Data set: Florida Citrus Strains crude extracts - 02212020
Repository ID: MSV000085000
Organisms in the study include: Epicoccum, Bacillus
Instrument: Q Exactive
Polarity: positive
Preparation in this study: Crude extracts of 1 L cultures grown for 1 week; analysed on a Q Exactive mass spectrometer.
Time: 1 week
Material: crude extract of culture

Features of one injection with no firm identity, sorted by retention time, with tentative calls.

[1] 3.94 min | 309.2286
99.0818 52 = C6H11O+, 99.0925 119, 105.0708 124 = C8H9+, 115.0764 52 = C6H11O2+, 117.0918 1000 = C6H13O2+, 144.0450 155, 175.1338 168 = C9H19O3+, 251.1263 190, 291.1166 110, 291.1590 139
Identity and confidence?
[M+H]+ of C15H32O6; a weak lead is PPG (5), CC(O)COC(C)COC(C)COC(C)COC(C)CO or something close to it. Confidence 0.58.
Chance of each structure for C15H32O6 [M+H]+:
  PPG (5), CC(O)COC(C)COC(C)COC(C)COC(C)CO: 43%
  CC(O)COC(C)COCC(C)OCC(C)OCC(C)O: 3%
  not listed: 54%

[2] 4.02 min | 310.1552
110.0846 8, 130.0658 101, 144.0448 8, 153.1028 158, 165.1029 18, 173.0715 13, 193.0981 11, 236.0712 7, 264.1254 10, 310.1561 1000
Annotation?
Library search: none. Formula candidates: C18H20N3O2+, score 0.16. By mass alone: 165.1029 C9H13N2O+, 153.1028 C8H13N2O+, 130.0658 C9H8N+.

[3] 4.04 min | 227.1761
86.0972 1000 = C5H12N+, 98.0971 33, 114.0919 133 = C6H12NO+, 126.0918 11, 154.1594 323 = C10H20N+, 182.1545 241 = C11H20NO+, 185.0714 13, 199.1810 253 = C11H23N2O+, 227.1756 613 = precursor
What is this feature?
[M+H]+ of C12H22N2O2; a weak lead is Cyclo(L-leucyl-leucyl), CC(C)CC1NC(=O)C(CC(C)C)NC1=O or something close to it. Confidence 0.51.
Chance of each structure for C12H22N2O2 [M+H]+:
  Cyclo(L-leucyl-leucyl), CC(C)CC1NC(=O)C(CC(C)C)NC1=O: 51%
  Cyclo-(Leu-Ile), CCC(C)C1N=C(O)C(CC(C)C)N=C1O: 4%
  not listed: 45%

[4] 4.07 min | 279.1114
120.0815 132 = C8H10N+, 147.0921 14 = C9H11N2+, 187.0874 23 = C11H11N2O+, 199.0509 24 = C11H7N2O2+, 219.0924 46 = C15H11N2+, 231.0775 26, 234.1496 17, 262.0724 12, 262.0978 26, 279.1111 1000 = precursor
Best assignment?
C15H16N2NaO2+; most likely C15H16N2O2 as [M+Na]+. No structure assigned. Another ion of the same compound would help confirm this. Confidence 0.76.

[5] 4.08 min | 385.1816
245.1081 68, 261.1080 1000, 263.1230 28, 293.1341 68 = C10H18N6NaO3+, 321.1241 42, 323.1449 189 = C11H20N6NaO4+, 337.1607 983 = C12H22N6NaO4+, 339.1615 65, 367.1566 25, 385.1789 45 = precursor
What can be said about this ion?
Tentative composition C13H26N6NaO6+. Confidence 0.67.
Chance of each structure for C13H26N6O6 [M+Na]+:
  COCN(COC)c1nc(N(CO)CO)nc(N(COC)COC)n1: 32%
  COCN(CO)c1nc(N(CO)COC)nc(N(COC)COC)n1: 12%
  not listed: 56%

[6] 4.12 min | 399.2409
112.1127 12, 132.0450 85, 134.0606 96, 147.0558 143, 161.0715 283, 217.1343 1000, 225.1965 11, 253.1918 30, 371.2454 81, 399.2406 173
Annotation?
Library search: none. Formula candidates: C22H31N4O3+, score 0.89. If right, neutral C22H30N4O3, [M+H]+. Under C22H31N4O3+: fragments: 371.2454 C21H31N4O2+, 217.1343 C13H17N2O+, 161.0715 C9H9N2O+, 147.0558 C8H7N2O+, 134.0606 C8H8NO+, 132.0450 C8H6NO+.

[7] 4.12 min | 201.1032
86.0972 14, 118.0657 13 = C8H8N+, 132.0813 9 = C9H10N+, 141.0663 197, 156.0813 22 = C11H10N+, 159.0921 47 = C10H11N2+, 173.1291 9, 183.0923 150 = C12H11N2+, 184.0763 11 = C12H10NO+, 201.1029 1000 = precursor
Annotation?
The ion is C12H13N2O+. Confidence 0.98.

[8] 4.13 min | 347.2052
163.0732 1000, 177.0889 155, 207.0996 78 = C7H15N2O5+, 209.1152 99 = C7H17N2O5+, 239.1258 415, 283.1525 10, 285.1679 20, 315.1783 22
Annotation?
[M+H]+ of C13H26N6O5; best candidate, uncertain: COCNc1nc(N(COC)COC)nc(N(COC)COC)n1. Likely class: Triazines. Confidence 0.69.
Chance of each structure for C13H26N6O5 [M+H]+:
  COCNc1nc(N(COC)COC)nc(N(COC)COC)n1: 69%
  not listed: 31%

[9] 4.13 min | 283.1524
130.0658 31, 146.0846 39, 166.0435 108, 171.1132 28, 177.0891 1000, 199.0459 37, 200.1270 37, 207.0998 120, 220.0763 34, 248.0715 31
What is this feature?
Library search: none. Formula: undetermined.

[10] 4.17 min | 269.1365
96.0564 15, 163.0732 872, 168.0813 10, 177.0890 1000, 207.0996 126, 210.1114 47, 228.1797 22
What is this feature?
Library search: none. Formula: undetermined.

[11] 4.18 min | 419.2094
91.0551 274 = C7H7+, 105.0706 439 = C8H9+, 146.0969 22, 147.0558 45 = C8H7N2O+, 160.0637 43, 234.0922 68 = C16H12NO+, 251.1187 1000 = C16H15N2O+, 273.1602 32, 391.2141 107 = C23H27N4O2+, 419.2104 175 = precursor
What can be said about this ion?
Tentative composition C24H27N4O3+. Confidence 0.65.

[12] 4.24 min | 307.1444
114.0921 52 = C6H12NO+, 120.0815 607 = C8H10N+, 130.0657 61 = C9H8N+, 136.0762 67 = C8H10NO+, 166.0869 259 = C9H12NO2+, 230.0972 199 = C17H12N+, 234.1285 167 = C17H16N+, 244.1129 1000 = C18H14N+, 272.1076 63 = C19H14NO+, 290.1185 682 = C19H16NO2+
Annotation?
[M+H]+ of C19H18N2O2; best candidate, uncertain: O=C(O)C1Cc2c([nH]c3ccccc23)C(Cc2ccccc2)N1. Confidence 0.67.
Chance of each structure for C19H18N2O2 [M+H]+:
  O=C(O)C1Cc2c([nH]c3ccccc23)C(Cc2ccccc2)N1: 67%
  not listed: 33%

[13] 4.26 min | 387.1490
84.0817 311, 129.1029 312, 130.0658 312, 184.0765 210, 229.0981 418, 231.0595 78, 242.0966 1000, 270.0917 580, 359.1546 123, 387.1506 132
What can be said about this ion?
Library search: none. Formula: undetermined. Precursor loses CO to 359.1546. By mass alone: 130.0658 C9H8N+, 129.1029 C6H13N2O+, 84.0817 C5H10N+.

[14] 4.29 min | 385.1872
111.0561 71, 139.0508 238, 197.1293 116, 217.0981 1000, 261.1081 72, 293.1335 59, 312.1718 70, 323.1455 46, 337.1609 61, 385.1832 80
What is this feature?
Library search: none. Formula: undetermined. By mass alone: 139.0508 C6H7N2O2+, 111.0561 C5H7N2O+.

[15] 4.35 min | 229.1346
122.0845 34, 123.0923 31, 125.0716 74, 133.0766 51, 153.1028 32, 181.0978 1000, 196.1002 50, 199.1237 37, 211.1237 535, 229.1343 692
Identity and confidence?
C14H17N2O+; most likely C14H16N2O as [M+H]+. No structure assigned.

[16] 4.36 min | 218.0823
97.0293 183 = C5H5O2+, 105.0707 192 = C8H9+, 118.0658 175 = C8H8N+, 122.0971 79, 130.0658 136 = C9H8N+, 144.0450 1000 = C9H6NO+, 158.0607 183 = C10H8NO+, 176.0714 769 = C10H10NO2+, 190.0507 94 = C10H8NO3+, 218.0821 509 = precursor
Annotation?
C12H12NO3+; most likely C12H11NO3 as [M+H]+. No structure assigned. Confidence 0.84.

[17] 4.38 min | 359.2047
99.0813 125 = C6H11O+, 108.0816 194 = C7H10N+, 144.0451 50 = C9H6NO+, 177.0891 1000 = C7H9N6+, 188.0746 150, 207.0998 376, 260.0825 68, 285.1277 437, 298.2383 57, 313.1226 213
Identity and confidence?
Tentative composition C14H27N6O5+. Confidence 0.60.
Chance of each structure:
  COCN(CO)c1nc(N(COC)COC)nc(N(COC)COC)n1 as [M+H-H2O]+: 15%
  C=CN(COC)c1nc(N(CO)CCO)nc(N(COC)COC)n1 as [M+H]+: 5%
  not listed: 80%

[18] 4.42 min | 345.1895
144.0450 447 = C9H6NO+, 145.0485 185, 145.0766 102 = C9H9N2+, 163.0733 469 = C6H7N6+, 169.0766 46 = C11H9N2+, 177.0891 1000 = C7H9N6+, 207.0997 445, 239.1259 68 = C9H15N6O2+, 300.1140 56, 328.1091 183
Annotation?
Tentative composition C13H25N6O5+. Another ion of the same compound would help confirm this. Confidence 0.80.

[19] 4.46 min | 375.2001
130.0657 21, 163.0732 475 = C6H7N6+, 177.0890 1000, 193.1206 11, 207.0997 588 = C7H15N2O5+, 239.1259 65, 253.1415 74, 269.1365 94 = C10H17N6O3+, 283.1522 65 = C11H19N6O3+
Identity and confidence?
C14H27N6O6+; most likely C14H26N6O6 as [M+H]+. No structure assigned. Confidence 0.76.
Chance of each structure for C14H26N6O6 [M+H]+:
  COCN(CO)c1nc(N(COC)COC)nc(N(COC)C(C)=O)n1: 12%
  COCN(C=O)c1nc(N(COC)COC)nc(N(COC)COC)n1: 6%
  not listed: 82%

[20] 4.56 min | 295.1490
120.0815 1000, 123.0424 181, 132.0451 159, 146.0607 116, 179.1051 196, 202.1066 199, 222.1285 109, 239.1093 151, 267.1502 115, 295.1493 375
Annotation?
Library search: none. Formula: undetermined. By mass alone: 120.0815 C8H10N+.

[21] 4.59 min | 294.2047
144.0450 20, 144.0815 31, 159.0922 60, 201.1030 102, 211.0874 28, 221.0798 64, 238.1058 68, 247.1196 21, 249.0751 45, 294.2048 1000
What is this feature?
The ion is C15H29NNaO3+. Another ion of the same compound would help confirm this.

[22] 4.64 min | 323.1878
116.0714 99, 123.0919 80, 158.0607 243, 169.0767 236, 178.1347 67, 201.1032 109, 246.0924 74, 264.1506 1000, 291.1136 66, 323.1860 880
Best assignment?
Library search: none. Formula candidates: C19H23N4O+, score 0.74. If right, neutral C19H22N4O, [M+H]+. Under C19H23N4O+: fragment formulas: 264.1506 C17H18N3+, 201.1032 C12H13N2O+, 178.1347 C10H16N3+, 169.0767 C11H9N2+, 158.0607 C10H8NO+, 123.0919 C7H11N2+.

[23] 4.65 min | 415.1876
81.0345 14, 91.0551 1000 = C7H7+, 191.0823 22, 281.1295 92 = C17H17N2O2+, 397.1773 123 = C22H25N2O5+, 415.1874 265 = precursor
Identity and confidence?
[M+H]+ of C22H26N2O6; a weak lead is Cc1cc2c(cc1C)n(CC(O)C(O)C(O)CO)c(=O)c(=O)n2Cc1ccccc1 or something close to it. Confidence 0.51.
Chance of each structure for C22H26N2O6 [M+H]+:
  Cc1cc2c(cc1C)n(CC(O)C(O)C(O)CO)c(=O)c(=O)n2Cc1ccccc1: 22%
  not listed: 78%

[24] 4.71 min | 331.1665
107.0500 66 = C7H7O+, 123.0812 79 = C8H11O+, 136.0764 160 = C8H10NO+, 163.0734 192, 177.0891 133, 206.1184 337 = C12H16NO2+, 207.0994 68, 261.1245 361 = C14H17N2O3+, 270.1035 616, 331.1658 1000 = precursor
What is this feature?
Tentative composition C18H23N2O4+. This spectrum alone may not be enough to confirm it. Confidence 0.72.
Chance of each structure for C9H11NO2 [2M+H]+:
  Phenylalanine, NC(Cc1ccccc1)C(=O)O: 30%
  not listed: 70%

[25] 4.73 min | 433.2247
91.0550 276 = C7H7+, 105.0705 435 = C8H9+, 146.0969 23, 147.0557 49 = C8H7N2O+, 160.0636 44, 234.0920 67 = C16H12NO+, 251.1185 1000 = C16H15N2O+, 287.1760 30, 405.2296 112 = C24H29N4O2+, 433.2245 161 = precursor
Best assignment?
Tentative composition C25H29N4O3+. Confidence 0.75.

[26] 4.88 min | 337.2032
84.0817 14, 136.1125 14, 222.1031 35 = C14H12N3+, 224.1189 38 = C14H14N3+, 234.1038 22 = C15H12N3+, 235.1095 14, 278.1660 424 = C18H20N3+, 279.1576 33, 295.1926 121 = C18H23N4+, 337.2030 1000 = precursor
Identity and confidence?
Tentative composition C20H25N4O+. Confidence 0.51.

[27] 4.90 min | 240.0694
94.0660 1000 = C6H8N+, 99.0085 95 = C4H3O3+, 119.0168 132 = C4H7O2S+, 120.0451 771 = C7H6NO+, 146.0607 694 = C9H8NO+, 150.0556 246 = C8H8NO2+, 174.0557 388 = C10H8NO2+, 192.0663 527 = C10H10NO3+, 194.0642 72 = C10H12NOS+, 222.0828 82
What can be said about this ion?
[M+H]+ of C11H13NO3S; best candidate, uncertain: Thiobutacin, CSC(CC(=O)c1ccccc1N)C(=O)O. Confidence 0.67.
Chance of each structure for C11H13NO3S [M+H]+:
  Thiobutacin, CSC(CC(=O)c1ccccc1N)C(=O)O: 67%
  4-anilino-2-methylsulfanyl-4-oxobutanoic acid, CSC(CC(=O)Nc1ccccc1)C(=O)O: 6%
  not listed: 27%

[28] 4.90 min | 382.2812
89.0605 374 = C4H9O2+, 99.0815 358 = C6H11O+, 105.0708 246 = C8H9+, 115.0761 285 = C6H11O2+, 133.0867 412 = C6H13O3+, 144.0447 196, 157.1231 1000 = C9H17O2+, 182.0508 236, 237.1230 191, 250.1116 311
Which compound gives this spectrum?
Tentative composition C18H40NO7+. Confidence 0.63.

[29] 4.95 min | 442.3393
99.0813 38, 101.0970 34, 115.0761 83 = C6H11O2+, 117.0918 1000 = C6H13O2+, 144.0818 15, 175.1336 392 = C9H19O3+, 233.1756 116 = C12H25O4+, 251.1861 56 = C12H27O5+, 291.2170 21, 425.3124 108 = C21H45O8+
Best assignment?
[M+NH4]+ of C21H44O8, probably PPG (7), CC(O)COC(C)COC(C)COC(C)COC(C)COC(C)COC(C)CO. Likely class: Organooxygen compounds. Confidence 0.76.
Chance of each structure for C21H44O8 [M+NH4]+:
  PPG (7), CC(O)COC(C)COC(C)COC(C)COC(C)COC(C)COC(C)CO: 76%
  CC(O)COCC(C)OCC(C)OCC(C)OCC(C)OCC(C)OCC(C)O: 4%
  not listed: 20%

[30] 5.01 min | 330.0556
111.9858 38, 116.0502 12, 129.9963 65 = C4H4NO2S+, 141.0123 319 = C5H5N2OS+, 144.0449 1000 = C9H6NO+, 169.0072 79 = C6H5N2O2S+, 187.0179 91 = C6H7N2O3S+, 273.0337 196 = C13H9N2O3S+, 284.0497 141 = C14H10N3O2S+, 330.0553 93 = precursor
Which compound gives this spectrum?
[M+H]+ of C15H11N3O4S, probably Indolokine A3, O=C(O)CNC(=O)c1csc(C(=O)c2c[nH]c3ccccc23)n1. Confidence 0.79.
Chance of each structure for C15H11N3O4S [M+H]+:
  Indolokine A3, O=C(O)CNC(=O)c1csc(C(=O)c2c[nH]c3ccccc23)n1: 79%
  not listed: 21%
